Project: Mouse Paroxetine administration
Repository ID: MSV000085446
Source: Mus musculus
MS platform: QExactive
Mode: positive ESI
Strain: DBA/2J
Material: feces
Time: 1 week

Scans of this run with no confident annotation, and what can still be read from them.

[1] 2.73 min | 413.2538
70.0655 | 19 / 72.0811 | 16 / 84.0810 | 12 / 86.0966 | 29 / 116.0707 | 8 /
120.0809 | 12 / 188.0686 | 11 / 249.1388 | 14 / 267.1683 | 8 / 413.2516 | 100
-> By mass alone: 116.0707 C5H10NO2+, 86.0966 C5H12N+, 84.0810 C5H10N+, 72.0811 C4H10N+, 70.0655 C4H8N+. Possible markers: 86.0966 (leucine or isoleucine immonium), 84.0810 (lysine or pipecolate immonium), 70.0655 (proline immonium). Ranked ion formulas (unconfirmed): C23H33N4O3+ (91% of fragment height). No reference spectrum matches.

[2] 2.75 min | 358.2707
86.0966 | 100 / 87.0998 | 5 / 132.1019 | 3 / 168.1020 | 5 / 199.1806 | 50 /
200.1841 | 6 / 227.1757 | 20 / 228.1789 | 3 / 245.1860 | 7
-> C18H36N3O4+; most likely C18H35N3O4 as [M+H]+. No structure assigned.
Possible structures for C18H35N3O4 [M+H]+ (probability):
Leu-leu-leu, CC(C)CC(N)C(=O)NC(CC(C)C)C(=O)NC(CC(C)C)C(=O)O: 15%
Ile-Ile-Ile, CCC(C)C(N)C(=O)NC(C(=O)NC(C(=O)O)C(C)CC)C(C)CC: 4%
something else: 81%
Fragment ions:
86.0966 C5H12N+
168.1020 C9H14NO2+
199.1806 C11H23N2O+
227.1757 C12H23N2O2+
245.1860 C12H25N2O3+

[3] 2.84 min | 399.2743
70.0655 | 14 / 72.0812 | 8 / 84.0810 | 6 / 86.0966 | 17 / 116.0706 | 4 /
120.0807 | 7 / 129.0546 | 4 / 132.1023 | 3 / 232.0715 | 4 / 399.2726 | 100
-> By mass alone: 132.1023 C6H14NO2+, 116.0706 C5H10NO2+, 86.0966 C5H12N+, 84.0810 C5H10N+, 72.0812 C4H10N+, 70.0655 C4H8N+. Possible markers: 86.0966 (leucine or isoleucine immonium), 84.0810 (lysine or pipecolate immonium), 70.0655 (proline immonium). No formula scored well. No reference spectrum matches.

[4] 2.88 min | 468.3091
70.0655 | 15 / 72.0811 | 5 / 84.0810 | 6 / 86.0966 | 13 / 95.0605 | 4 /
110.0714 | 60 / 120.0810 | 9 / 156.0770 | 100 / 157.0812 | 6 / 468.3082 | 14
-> Best ion formula, uncertain: C24H42N3O6+. A better scan would help confirm this.
Fragment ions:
70.0655 C4H8N+
72.0811 C4H10N+
84.0810 C5H10N+
86.0966 C5H12N+
110.0714 C5H8N3+
156.0770 C6H10N3O2+
468.3082 C24H42N3O6+ (precursor)

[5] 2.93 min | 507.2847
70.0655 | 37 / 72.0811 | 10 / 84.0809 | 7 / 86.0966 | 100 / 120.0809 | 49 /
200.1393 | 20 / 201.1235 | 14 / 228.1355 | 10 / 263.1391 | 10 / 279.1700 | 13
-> C25H39N4O7+; most likely C25H38N4O7 as [M+H]+. No structure assigned.
Fragment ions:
70.0655 C4H8N+
72.0811 C4H10N+
84.0809 C5H10N+
86.0966 C5H12N+
200.1393 C9H18N3O2+
201.1235 C9H17N2O3+
228.1355 C10H18N3O3+
263.1391 C14H19N2O3+
279.1700 C15H23N2O3+

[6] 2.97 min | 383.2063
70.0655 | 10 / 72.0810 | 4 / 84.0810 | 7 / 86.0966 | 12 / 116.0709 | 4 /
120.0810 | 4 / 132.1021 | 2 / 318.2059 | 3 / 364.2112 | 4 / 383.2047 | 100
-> By mass alone: 132.1021 C6H14NO2+, 116.0709 C5H10NO2+, 86.0966 C5H12N+, 84.0810 C5H10N+, 72.0810 C4H10N+, 70.0655 C4H8N+. Possible markers: 86.0966 (leucine or isoleucine immonium), 84.0810 (lysine or pipecolate immonium), 70.0655 (proline immonium). No formula scored well. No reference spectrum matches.

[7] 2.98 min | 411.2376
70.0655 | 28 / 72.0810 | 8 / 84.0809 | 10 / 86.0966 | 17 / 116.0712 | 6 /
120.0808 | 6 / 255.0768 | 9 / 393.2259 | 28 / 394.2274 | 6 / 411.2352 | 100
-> Neutral losses: H2O to 393.2259. By mass alone: 116.0712 C5H10NO2+, 86.0966 C5H12N+, 84.0809 C5H10N+, 72.0810 C4H10N+, 70.0655 C4H8N+. Possible markers: 86.0966 (leucine or isoleucine immonium), 84.0809 (lysine or pipecolate immonium), 70.0655 (proline immonium). No formula scored well. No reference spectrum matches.

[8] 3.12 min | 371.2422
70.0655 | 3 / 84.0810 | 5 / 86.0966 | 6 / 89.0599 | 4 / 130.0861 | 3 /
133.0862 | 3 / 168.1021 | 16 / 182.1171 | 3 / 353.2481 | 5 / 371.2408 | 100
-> By mass alone: 133.0862 C6H13O3+, 89.0599 C4H9O2+, 86.0966 C5H12N+, 84.0810 C5H10N+, 70.0655 C4H8N+. Possible markers: 133.0862 (polyethylene glycol unit), 89.0599 (polyethylene glycol unit), 86.0966 (leucine or isoleucine immonium). No formula scored well. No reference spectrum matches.

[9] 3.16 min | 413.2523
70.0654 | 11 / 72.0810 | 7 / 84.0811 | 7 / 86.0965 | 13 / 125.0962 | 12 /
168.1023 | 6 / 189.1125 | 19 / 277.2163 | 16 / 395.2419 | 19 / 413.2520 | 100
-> Neutral losses: H2O to 395.2419. By mass alone: 86.0965 C5H12N+, 84.0811 C5H10N+, 72.0810 C4H10N+, 70.0654 C4H8N+. Possible markers: 86.0965 (leucine or isoleucine immonium), 84.0811 (lysine or pipecolate immonium), 70.0654 (proline immonium). No formula scored well. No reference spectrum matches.

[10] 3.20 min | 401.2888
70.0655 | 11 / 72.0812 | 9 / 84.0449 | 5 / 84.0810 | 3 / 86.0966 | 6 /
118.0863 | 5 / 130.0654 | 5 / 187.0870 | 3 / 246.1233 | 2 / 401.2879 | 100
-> By mass alone: 130.0654 C9H8N+, 118.0863 C5H12NO2+, 86.0966 C5H12N+, 84.0810 C5H10N+, 84.0449 C4H6NO+, 72.0812 C4H10N+, 70.0655 C4H8N+. Possible markers: 130.0654 (indole methylene), 86.0966 (leucine or isoleucine immonium), 84.0810 (lysine or pipecolate immonium). No formula scored well. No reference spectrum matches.

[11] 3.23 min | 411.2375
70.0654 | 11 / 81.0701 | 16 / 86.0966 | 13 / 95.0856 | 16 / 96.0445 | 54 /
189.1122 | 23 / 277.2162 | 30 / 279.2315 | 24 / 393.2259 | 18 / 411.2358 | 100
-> Neutral losses: H2O to 393.2259. By mass alone: 95.0856 C7H11+, 86.0966 C5H12N+, 81.0701 C6H9+, 70.0654 C4H8N+. Possible markers: 86.0966 (leucine or isoleucine immonium), 70.0654 (proline immonium). No formula scored well. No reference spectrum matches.

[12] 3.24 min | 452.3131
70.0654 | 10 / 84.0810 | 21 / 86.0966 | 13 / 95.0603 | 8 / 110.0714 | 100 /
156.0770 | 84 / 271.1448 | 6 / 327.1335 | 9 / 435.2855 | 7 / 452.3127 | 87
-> C24H42N3O5+; most likely C24H41N3O5 as [M+H]+. No structure assigned.
Possible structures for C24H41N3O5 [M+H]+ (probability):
O=C(O)CCCCCCCCCCCCCCCCC(=O)NC(Cc1cnc[nH]1)C(=O)O (in silico): 7%
O=C(CCCCCCCC1OC1CCCCCCCCO)NC(Cc1cnc[nH]1)C(=O)O (in silico): 5%
something else: 88%
Fragment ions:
70.0654 C4H8N+
84.0810 C5H10N+
86.0966 C5H12N+
95.0603 C5H7N2+
110.0714 C5H8N3+
156.0770 C6H10N3O2+
435.2855 C24H39N2O5+
452.3127 C24H42N3O5+ (precursor)

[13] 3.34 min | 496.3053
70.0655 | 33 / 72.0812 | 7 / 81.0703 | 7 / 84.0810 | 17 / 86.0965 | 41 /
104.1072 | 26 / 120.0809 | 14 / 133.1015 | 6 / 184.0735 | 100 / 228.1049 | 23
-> C23H47NO8P+; most likely C23H46NO8P as [M+H]+. No structure assigned. Class: Glycerophospholipids.
Fragment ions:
70.0655 C4H8N+
72.0812 C4H10N+
81.0703 C6H9+
84.0810 C5H10N+
86.0965 C5H12N+
104.1072 C5H14NO+
133.1015 C10H13+
184.0735 C5H15NO4P+

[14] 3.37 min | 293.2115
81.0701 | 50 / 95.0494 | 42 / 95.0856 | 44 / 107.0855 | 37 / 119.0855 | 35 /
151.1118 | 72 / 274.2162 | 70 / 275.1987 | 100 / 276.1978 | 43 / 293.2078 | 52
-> By mass alone: 119.0855 C9H11+, 107.0855 C8H11+, 95.0856 C7H11+, 95.0494 C6H7O+, 81.0701 C6H9+. No formula scored well. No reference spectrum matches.

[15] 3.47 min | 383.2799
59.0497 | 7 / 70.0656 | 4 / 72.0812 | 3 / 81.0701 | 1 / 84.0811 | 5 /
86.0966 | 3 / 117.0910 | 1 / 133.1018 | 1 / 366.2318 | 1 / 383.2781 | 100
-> By mass alone: 133.1018 C10H13+, 86.0966 C5H12N+, 84.0811 C5H10N+, 81.0701 C6H9+, 72.0812 C4H10N+, 70.0656 C4H8N+, 59.0497 C3H7O+. Possible markers: 86.0966 (leucine or isoleucine immonium), 84.0811 (lysine or pipecolate immonium), 70.0656 (proline immonium). No formula scored well. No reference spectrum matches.
